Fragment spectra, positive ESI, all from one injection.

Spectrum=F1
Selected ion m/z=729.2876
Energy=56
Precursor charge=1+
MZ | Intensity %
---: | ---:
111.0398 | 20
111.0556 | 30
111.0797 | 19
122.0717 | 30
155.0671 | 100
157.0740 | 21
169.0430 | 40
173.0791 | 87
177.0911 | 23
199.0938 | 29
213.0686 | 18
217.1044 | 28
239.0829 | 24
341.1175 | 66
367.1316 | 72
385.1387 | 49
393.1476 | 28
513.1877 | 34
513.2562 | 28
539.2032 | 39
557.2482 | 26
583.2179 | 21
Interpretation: Fragments with one fitting formula: 157.0740 C10H9N2+, 111.0797 C7H11O+. Formula: undetermined. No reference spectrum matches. Retention time: 7.5 min.

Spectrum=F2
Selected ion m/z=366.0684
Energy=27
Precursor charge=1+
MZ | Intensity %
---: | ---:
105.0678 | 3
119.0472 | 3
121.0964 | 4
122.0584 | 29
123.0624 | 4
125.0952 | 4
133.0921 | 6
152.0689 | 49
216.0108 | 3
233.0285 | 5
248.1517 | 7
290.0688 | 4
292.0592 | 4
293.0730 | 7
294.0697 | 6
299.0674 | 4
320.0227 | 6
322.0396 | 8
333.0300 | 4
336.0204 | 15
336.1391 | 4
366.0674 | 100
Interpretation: Composition C16H14F2N3O3S+; not identified further. Class: Benzimidazoles. A better scan would help confirm this. Retention time: 7.4 min.
Ranked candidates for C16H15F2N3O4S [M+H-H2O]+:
  Pantoprazole, COc1ccnc(CS(=O)c2nc3cc(OC(F)F)ccc3[nH]2)c1OC, p=0.30
  none of these, p=0.70
Peak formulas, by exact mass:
  366.0674 C16H14F2N3O3S+ precursor
  336.0204 C14H8F2N3O3S+ loss of C2H6
  293.0730 C14H14FN2O2S+ loss of C2FNO
  216.0108 C8H7FNO3S+ loss of C8H7FN2
  152.0689 C8H10NO2+
  122.0584 C7H8NO+
  119.0472 C8H7O+
  105.0678 C8H9+

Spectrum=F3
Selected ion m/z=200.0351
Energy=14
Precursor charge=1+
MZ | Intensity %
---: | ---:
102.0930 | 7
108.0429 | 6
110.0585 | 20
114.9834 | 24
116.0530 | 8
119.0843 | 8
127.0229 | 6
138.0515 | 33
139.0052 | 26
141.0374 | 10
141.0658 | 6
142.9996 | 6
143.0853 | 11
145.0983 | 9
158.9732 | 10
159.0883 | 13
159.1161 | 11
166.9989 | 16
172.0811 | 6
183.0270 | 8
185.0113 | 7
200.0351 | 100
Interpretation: Ion formula probably C8H10NO3S+. The call may need more than this one scan. Retention time: 7.4 min.

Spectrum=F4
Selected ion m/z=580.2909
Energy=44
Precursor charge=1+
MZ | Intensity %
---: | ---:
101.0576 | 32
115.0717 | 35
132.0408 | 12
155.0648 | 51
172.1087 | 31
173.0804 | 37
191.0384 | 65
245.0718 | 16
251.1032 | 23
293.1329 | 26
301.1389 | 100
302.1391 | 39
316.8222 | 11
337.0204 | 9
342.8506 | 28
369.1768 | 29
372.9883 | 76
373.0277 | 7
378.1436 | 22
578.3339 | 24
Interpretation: Ion formula probably C32H44NaO8+. The selected precursor is its M+1 isotope peak. Retention time: 7.4 min.

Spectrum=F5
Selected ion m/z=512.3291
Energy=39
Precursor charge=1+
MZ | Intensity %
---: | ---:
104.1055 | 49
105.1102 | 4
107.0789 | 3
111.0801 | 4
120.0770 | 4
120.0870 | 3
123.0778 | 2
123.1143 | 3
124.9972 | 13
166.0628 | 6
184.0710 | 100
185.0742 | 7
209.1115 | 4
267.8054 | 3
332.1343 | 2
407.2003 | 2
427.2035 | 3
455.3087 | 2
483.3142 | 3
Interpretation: Tentatively the lipid LPC 16:0;O (C24H50NO8P, [M+H]+). A better scan would help confirm this. Retention time: 7.4 min.
Peak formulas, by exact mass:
  184.0710 C5H15NO4P+
  166.0628 C12H8N+
  104.1055 C5H14NO+

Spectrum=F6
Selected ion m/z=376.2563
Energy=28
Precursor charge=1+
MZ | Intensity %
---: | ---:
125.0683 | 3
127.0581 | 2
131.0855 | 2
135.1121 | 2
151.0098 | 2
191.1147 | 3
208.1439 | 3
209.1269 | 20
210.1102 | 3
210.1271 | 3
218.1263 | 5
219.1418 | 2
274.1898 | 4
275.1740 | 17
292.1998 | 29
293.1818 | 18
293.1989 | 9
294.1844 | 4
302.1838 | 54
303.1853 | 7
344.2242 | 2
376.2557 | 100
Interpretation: Tentatively CC(C)(C)C(=O)Nc1cc(NC(=O)C(C)(C)C)cc(NC(=O)C(C)(C)C)c1 (C21H33N3O3, [M+H]+). Retention time: 7.5 min.
Ranked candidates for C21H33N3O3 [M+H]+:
  CC(C)(C)C(=O)Nc1cc(NC(=O)C(C)(C)C)cc(NC(=O)C(C)(C)C)c1, p=0.50
  none of these, p=0.50
Peak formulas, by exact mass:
  376.2557 C21H34N3O3+ precursor
  302.1838 C17H24N3O2+ loss of C4H10O
  293.1989 C20H25N2+ loss of CH9NO3
  293.1818 C16H25N2O3+ loss of C5H9N
  218.1263 C12H16N3O+ loss of C9H18O2
  210.1102 C11H16NO3+ loss of C10H18N2
  209.1269 C11H17N2O2+ loss of C10H17NO
  191.1147 C11H15N2O+ loss of C10H19NO2
  135.1121 C5H15N2O2+

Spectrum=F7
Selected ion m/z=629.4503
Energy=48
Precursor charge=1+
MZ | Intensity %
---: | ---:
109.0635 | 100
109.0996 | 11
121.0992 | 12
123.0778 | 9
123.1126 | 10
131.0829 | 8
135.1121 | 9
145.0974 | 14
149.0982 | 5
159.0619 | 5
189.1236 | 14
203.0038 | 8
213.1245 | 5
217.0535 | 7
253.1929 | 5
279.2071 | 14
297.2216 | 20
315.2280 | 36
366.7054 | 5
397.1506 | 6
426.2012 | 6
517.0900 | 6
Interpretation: Ion formula probably C42H61O4+. Retention time: 7.4 min.
Peak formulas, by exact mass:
  315.2280 C21H31O2+
  279.2071 C21H27+
  253.1929 C19H25+
  213.1245 C15H17O+
  121.0992 C9H13+
  109.0996 C8H13+
  109.0635 C7H9O+

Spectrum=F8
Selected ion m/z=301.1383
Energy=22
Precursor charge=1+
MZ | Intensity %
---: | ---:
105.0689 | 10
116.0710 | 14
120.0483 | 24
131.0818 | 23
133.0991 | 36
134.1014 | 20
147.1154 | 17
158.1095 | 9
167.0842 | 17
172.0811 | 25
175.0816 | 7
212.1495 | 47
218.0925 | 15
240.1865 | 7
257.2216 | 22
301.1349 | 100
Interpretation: Fragments with one fitting formula: 147.1154 C11H15+, 133.0991 C10H13+, 105.0689 C8H9+. Formula: undetermined. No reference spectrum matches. Retention time: 7.5 min.

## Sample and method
Sample origin: Homo sapiens
MS platform: Agilent 6550 QTOF
Material: follicular fluid
Method: RPLC positive mode
Run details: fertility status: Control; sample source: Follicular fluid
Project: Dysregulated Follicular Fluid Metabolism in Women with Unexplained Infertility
